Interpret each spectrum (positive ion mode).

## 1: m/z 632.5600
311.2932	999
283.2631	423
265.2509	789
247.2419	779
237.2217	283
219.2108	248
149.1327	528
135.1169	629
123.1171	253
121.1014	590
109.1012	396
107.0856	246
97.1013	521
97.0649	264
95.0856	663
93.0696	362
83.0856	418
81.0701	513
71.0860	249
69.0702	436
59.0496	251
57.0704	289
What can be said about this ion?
Likely the lipid Cer 38:1;O3 (C38H75NO4, [M+Na]+). This ion alone may not settle the call. Confidence 0.74. Elutes at 372 s.
Peak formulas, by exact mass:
  57.0704 C4H9+
  59.0496 C3H7O+
  69.0702 C5H9+
  71.0860 C5H11+
  81.0701 C6H9+
  83.0856 C6H11+
  93.0696 C7H9+
  95.0856 C7H11+
  97.0649 C6H9O+
  97.1013 C7H13+
  107.0856 C8H11+
  109.1012 C8H13+
  121.1014 C9H13+
  123.1171 C9H15+
  135.1169 C10H15+
  149.1327 C11H17+
  219.2108 C16H27+
  237.2217 C16H29O+
  247.2419 C18H31+
  283.2631 C18H35O2+
  311.2932 C20H39O2+

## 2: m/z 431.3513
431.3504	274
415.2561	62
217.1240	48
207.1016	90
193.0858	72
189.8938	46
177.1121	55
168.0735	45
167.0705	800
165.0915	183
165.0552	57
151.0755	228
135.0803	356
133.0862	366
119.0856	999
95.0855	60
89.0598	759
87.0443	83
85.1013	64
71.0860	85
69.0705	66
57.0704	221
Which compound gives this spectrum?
Ion C28H47O3+, likely [M+H]+ of C28H46O3; structure open. Confidence 0.72. Elutes at 369 s.
Peak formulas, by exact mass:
  57.0704 C4H9+
  69.0705 C5H9+
  71.0860 C5H11+
  85.1013 C6H13+
  87.0443 C4H7O2+
  95.0855 C7H11+
  119.0856 C9H11+
  135.0803 C9H11O+
  151.0755 C9H11O2+
  165.0552 C9H9O3+
  165.0915 C10H13O2+
  167.0705 C9H11O3+
  193.0858 C11H13O3+
  207.1016 C12H15O3+
  217.1240 C14H17O2+
  431.3504 C28H47O3+ (precursor)
Possible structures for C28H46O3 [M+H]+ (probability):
  CC(=CCC1=C(O)C(C)=C(C)C(=O)C1=O)CCCC(C)CCCC(C)CCCC(C)C: 0.14
  COC1=CC(=O)C(C)=C(CC=C(C)CCCC(C)CCCC(C)CCCC(C)C)C1=O (in silico): 0.06
  COC1=C(CC=C(C)CCCC(C)CCCC(C)CCCC(C)C)C(=O)C(C)=CC1=O: 0.04
  none of these: 0.76

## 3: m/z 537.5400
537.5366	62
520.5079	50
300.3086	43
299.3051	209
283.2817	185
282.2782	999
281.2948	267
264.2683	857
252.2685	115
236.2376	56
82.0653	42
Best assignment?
Tentative composition C34H69N2O2+. Confidence 0.63. Elutes at 374 s.
Peak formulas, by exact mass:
  82.0653 C5H8N+
  236.2376 C16H30N+
  252.2685 C17H34N+
  264.2683 C18H34N+
  281.2948 C18H37N2+
  282.2782 C18H36NO+
  299.3051 C18H39N2O+
  520.5079 C34H66NO2+
  537.5366 C34H69N2O2+ (precursor)
Possible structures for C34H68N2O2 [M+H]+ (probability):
  N-[2-(hexadecanoylamino)ethyl]hexadecanamide, CCCCCCCCCCCCCCCC(=O)NCCNC(=O)CCCCCCCCCCCCCCC: 0.33
  N-(2-aminoethyl)-N-hexadecanoylhexadecanamide, CCCCCCCCCCCCCCCC(=O)N(CCN)C(=O)CCCCCCCCCCCCCCC: 0.04
  none of these: 0.63

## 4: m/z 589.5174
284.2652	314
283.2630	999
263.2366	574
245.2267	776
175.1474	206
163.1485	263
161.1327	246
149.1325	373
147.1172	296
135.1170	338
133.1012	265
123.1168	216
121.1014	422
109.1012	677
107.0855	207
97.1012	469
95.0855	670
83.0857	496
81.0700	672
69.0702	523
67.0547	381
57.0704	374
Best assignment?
Tentative composition C38H69O4+. Confidence 0.63. Elutes at 368 s.
Peak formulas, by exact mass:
  57.0704 C4H9+
  67.0547 C5H7+
  69.0702 C5H9+
  81.0700 C6H9+
  83.0857 C6H11+
  95.0855 C7H11+
  97.1012 C7H13+
  107.0855 C8H11+
  109.1012 C8H13+
  121.1014 C9H13+
  123.1168 C9H15+
  133.1012 C10H13+
  135.1170 C10H15+
  147.1172 C11H15+
  149.1325 C11H17+
  161.1327 C12H17+
  163.1485 C12H19+
  175.1474 C13H19+
  245.2267 C18H29+
  263.2366 C18H31O+
  283.2630 C18H35O2+

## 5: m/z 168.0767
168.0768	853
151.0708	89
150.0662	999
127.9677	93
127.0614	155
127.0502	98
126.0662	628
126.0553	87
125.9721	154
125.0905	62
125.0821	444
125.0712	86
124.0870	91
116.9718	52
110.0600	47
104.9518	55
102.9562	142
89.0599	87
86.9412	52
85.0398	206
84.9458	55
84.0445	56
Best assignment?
Ion C7H10N3O2+, likely [M+H]+ of C7H9N3O2; structure open. Confidence 0.86. Elutes at 367 s.
Peak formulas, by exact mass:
  84.0445 C4H6NO+
  85.0398 C3H5N2O+
  110.0600 C6H8NO+
  124.0870 C6H10N3+
  125.0712 C6H9N2O+
  126.0553 C6H8NO2+
  126.0662 C5H8N3O+
  127.0502 C5H7N2O2+
  150.0662 C7H8N3O+
  168.0768 C7H10N3O2+ (precursor)

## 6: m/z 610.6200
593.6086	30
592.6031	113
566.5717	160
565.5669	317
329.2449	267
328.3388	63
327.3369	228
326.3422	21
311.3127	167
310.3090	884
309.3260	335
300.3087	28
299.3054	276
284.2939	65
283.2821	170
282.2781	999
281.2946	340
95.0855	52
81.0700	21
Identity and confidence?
Tentative composition C38H80N3O2+. This ion alone may not settle the call. Confidence 0.50. Elutes at 391 s.
Peak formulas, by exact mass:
  95.0855 C7H11+
  281.2946 C18H37N2+
  282.2781 C18H36NO+
  284.2939 C18H38NO+
  299.3054 C18H39N2O+
  309.3260 C20H41N2+
  310.3090 C20H40NO+
  327.3369 C20H43N2O+
  565.5669 C36H73N2O2+

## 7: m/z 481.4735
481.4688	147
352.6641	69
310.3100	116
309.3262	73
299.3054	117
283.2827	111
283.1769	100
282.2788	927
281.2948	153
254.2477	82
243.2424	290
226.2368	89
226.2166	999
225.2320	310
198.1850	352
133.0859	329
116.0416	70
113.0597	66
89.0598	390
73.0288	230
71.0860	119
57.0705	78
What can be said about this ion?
Ion C30H61N2O2+, likely [M+H]+ of C30H60N2O2; structure open. Confidence 0.88. Elutes at 380 s.
Peak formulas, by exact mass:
  57.0705 C4H9+
  71.0860 C5H11+
  73.0288 C3H5O2+
  113.0597 C6H9O2+
  198.1850 C12H24NO+
  225.2320 C14H29N2+
  226.2166 C14H28NO+
  243.2424 C14H31N2O+
  254.2477 C16H32NO+
  281.2948 C18H37N2+
  282.2788 C18H36NO+
  299.3054 C18H39N2O+
  309.3262 C20H41N2+
  310.3100 C20H40NO+
  481.4688 C30H61N2O2+ (precursor)
Possible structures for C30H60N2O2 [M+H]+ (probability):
  CCCCCCCCCCCCCCCC(=O)NCCNC(=O)CCCCCCCCCCC (in silico): 0.16
  none of these: 0.84

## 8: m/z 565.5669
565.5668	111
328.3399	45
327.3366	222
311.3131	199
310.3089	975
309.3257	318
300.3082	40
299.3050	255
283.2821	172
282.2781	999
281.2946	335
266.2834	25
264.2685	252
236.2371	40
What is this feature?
[M+H]+ of C36H72N2O2; probably N-[2-(hexadecanoylamino)ethyl]octadecanamide, CCCCCCCCCCCCCCCCCC(=O)NCCNC(=O)CCCCCCCCCCCCCCC or a near isomer. Class: Fatty Acyls. Confidence 0.73. Elutes at 382 s.
Peak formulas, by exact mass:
  236.2371 C16H30N+
  264.2685 C18H34N+
  281.2946 C18H37N2+
  282.2781 C18H36NO+
  299.3050 C18H39N2O+
  309.3257 C20H41N2+
  310.3089 C20H40NO+
  327.3366 C20H43N2O+
  565.5668 C36H73N2O2+ (precursor)
Possible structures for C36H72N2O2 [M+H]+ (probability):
  N-[2-(hexadecanoylamino)ethyl]octadecanamide, CCCCCCCCCCCCCCCCCC(=O)NCCNC(=O)CCCCCCCCCCCCCCC: 0.73
  none of these: 0.27

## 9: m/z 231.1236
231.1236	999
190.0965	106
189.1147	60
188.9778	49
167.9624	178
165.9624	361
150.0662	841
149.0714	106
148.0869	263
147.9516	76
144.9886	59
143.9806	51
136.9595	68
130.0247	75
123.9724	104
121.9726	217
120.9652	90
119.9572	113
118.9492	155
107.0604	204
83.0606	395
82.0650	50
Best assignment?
Ion C12H15N4O+, likely [M+H]+ of C12H14N4O; structure open. This scan alone may not settle the call. Confidence 0.88. Elutes at 384 s.
Peak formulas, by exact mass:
  82.0650 C5H8N+
  83.0606 C4H7N2+
  107.0604 C6H7N2+
  148.0869 C8H10N3+
  149.0714 C8H9N2O+
  150.0662 C7H8N3O+
  190.0965 C10H12N3O+
  231.1236 C12H15N4O+ (precursor)

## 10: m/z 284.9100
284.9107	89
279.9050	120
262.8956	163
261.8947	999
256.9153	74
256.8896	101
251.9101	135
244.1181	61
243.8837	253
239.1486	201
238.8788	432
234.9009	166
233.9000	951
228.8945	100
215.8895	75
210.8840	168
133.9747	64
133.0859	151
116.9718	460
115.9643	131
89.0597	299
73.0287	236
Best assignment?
Likely inorganic or metal-containing ion. Confidence 0.80. Elutes at 365 s.

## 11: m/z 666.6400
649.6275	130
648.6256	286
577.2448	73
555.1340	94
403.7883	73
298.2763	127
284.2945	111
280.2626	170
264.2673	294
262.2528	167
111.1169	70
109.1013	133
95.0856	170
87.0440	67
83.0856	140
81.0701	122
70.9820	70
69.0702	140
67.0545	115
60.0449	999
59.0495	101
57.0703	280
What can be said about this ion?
Tentative composition C42H84NO4+. Confidence 0.87. Elutes at 372 s.
Peak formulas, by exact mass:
  57.0703 C4H9+
  59.0495 C3H7O+
  60.0449 C2H6NO+
  67.0545 C5H7+
  69.0702 C5H9+
  81.0701 C6H9+
  83.0856 C6H11+
  87.0440 C4H7O2+
  95.0856 C7H11+
  109.1013 C8H13+
  111.1169 C8H15+
  262.2528 C18H32N+
  264.2673 C18H34N+
  280.2626 C18H34NO+
  284.2945 C18H38NO+
  298.2763 C18H36NO2+
  648.6256 C42H82NO3+

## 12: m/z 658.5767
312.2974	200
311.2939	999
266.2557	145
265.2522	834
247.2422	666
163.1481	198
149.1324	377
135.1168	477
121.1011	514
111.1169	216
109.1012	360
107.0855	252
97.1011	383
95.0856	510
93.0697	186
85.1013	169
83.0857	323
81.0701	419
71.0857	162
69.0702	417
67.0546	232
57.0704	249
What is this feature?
Tentative formulas, best first: C42H76NO4+ (score 0.63, explains 96%). Top candidate: [M+NH4]+ of C42H72O4. If C42H76NO4+: peaks explained: 311.2939 C20H39O2+, 265.2522 C18H33O+, 247.2422 C18H31+, 163.1481 C12H19+, 149.1324 C11H17+, 135.1168 C10H15+, 121.1011 C9H13+, 111.1169 C8H15+, 109.1012 C8H13+, 107.0855 C8H11+, 97.1011 C7H13+, 95.0856 C7H11+, 93.0697 C7H9+, 85.1013 C6H13+, 83.0857 C6H11+, 81.0701 C6H9+, 71.0857 C5H11+, 69.0702 C5H9+, 67.0546 C5H7+, 57.0704 C4H9+. Elutes at 388 s.

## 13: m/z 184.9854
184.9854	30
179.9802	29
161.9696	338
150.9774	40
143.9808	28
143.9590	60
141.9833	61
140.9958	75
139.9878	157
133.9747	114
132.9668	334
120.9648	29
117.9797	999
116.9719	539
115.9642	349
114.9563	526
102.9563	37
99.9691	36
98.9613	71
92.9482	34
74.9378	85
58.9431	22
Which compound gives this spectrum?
Likely inorganic or metal-containing ion. Confidence 0.80. Elutes at 387 s.

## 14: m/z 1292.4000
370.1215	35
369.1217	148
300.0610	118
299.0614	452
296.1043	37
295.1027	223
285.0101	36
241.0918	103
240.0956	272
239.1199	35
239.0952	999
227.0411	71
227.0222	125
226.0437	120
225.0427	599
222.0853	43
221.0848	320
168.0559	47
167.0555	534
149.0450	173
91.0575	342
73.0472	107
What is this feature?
Likely siloxane background ion. Confidence 0.95. Elutes at 369 s.

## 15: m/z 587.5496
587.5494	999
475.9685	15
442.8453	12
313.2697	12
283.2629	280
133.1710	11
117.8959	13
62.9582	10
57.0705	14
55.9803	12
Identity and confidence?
[M+Na]+ of C36H72N2O2; a weak lead is N-[2-(hexadecanoylamino)ethyl]octadecanamide, CCCCCCCCCCCCCCCCCC(=O)NCCNC(=O)CCCCCCCCCCCCCCC or something close to it. This ion alone may not settle the call. Confidence 0.69. Elutes at 383 s.
Peak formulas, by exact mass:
  57.0705 C4H9+
  283.2629 C18H35O2+
  587.5494 C36H72N2NaO2+ (precursor)

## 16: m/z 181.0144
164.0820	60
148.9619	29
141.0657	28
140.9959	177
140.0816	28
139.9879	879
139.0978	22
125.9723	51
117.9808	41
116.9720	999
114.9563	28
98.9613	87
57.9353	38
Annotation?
Likely inorganic or metal-containing ion. Confidence 0.80. Elutes at 374 s.

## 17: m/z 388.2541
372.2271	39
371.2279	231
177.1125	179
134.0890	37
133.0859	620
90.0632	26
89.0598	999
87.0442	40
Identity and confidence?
[M+NH4]+ of C16H34O9, probably Octaethylene glycol, OCCOCCOCCOCCOCCOCCOCCOCCO. Confidence 0.90. Elutes at 385 s.
Peak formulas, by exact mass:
  89.0598 C4H9O2+ (*CCOCCO)
  133.0859 C6H13O3+ (*CCOCCOCCO)
  177.1125 C8H17O4+ (*CCOCCOCCOCCO)
  371.2279 C16H35O9+
Possible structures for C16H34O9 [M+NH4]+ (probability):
  Octaethylene glycol, OCCOCCOCCOCCOCCOCCOCCOCCO: 0.90
  none of these: 0.10

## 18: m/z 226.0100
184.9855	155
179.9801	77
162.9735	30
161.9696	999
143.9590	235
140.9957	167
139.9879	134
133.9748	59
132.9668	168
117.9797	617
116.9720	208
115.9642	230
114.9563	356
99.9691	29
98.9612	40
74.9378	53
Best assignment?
Likely inorganic or metal-containing ion. Confidence 0.80. Elutes at 370 s.

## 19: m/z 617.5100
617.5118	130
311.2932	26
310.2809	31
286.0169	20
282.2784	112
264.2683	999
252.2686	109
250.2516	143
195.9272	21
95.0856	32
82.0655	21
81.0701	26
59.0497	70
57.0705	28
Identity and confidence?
Fragments with one fitting formula: 59.0497 C3H7O+. Tentative formulas, best first: C34H69N2O7+ (score 0.36, explains 77%). Elutes at 368 s.

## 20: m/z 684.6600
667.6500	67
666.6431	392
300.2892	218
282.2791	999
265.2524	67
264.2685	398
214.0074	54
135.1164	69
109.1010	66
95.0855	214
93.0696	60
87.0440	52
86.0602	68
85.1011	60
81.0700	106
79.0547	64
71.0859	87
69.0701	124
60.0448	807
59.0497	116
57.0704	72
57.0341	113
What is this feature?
Fragments with one fitting formula: 109.1010 C8H13+, 95.0855 C7H11+, 93.0696 C7H9+, 87.0440 C4H7O2+, 86.0602 C4H8NO+, 85.1011 C6H13+, 81.0700 C6H9+, 79.0547 C6H7+, 71.0859 C5H11+, 69.0701 C5H9+, 60.0448 C2H6NO+, 59.0497 C3H7O+, 57.0704 C4H9+, 57.0341 C3H5O+. Tentative formulas, best first: C46H86NO2+ (score 0.25, explains 89%). Elutes at 365 s.

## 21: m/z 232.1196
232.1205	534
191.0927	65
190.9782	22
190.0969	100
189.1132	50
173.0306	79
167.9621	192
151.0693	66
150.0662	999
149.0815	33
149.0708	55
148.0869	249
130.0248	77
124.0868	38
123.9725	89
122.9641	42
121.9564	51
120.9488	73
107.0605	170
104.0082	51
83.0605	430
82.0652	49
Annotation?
Ion C11H14N5O+, likely [M+H]+ of C11H13N5O; structure open. Confidence 0.83. Elutes at 381 s.
Peak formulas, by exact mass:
  82.0652 C5H8N+
  83.0605 C4H7N2+
  107.0605 C6H7N2+
  148.0869 C8H10N3+
  149.0708 C8H9N2O+
  150.0662 C7H8N3O+
  189.1132 C10H13N4+
  190.0969 C10H12N3O+
  191.0927 C9H11N4O+
  232.1205 C11H14N5O+ (precursor)

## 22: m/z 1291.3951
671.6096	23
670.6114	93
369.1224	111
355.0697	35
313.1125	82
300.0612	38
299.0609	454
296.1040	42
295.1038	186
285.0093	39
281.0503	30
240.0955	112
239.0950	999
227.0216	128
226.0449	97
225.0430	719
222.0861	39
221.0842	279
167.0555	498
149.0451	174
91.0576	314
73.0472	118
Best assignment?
Likely siloxane background ion. Confidence 0.95. Elutes at 390 s.

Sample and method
Organism or sample type: Homo sapiens
Instrument: Q Exactive
Run details: method: C18 reverse phase, positive ESI, Q Exactive; run type: standard; extract: ethanol-water (9:1)
Repository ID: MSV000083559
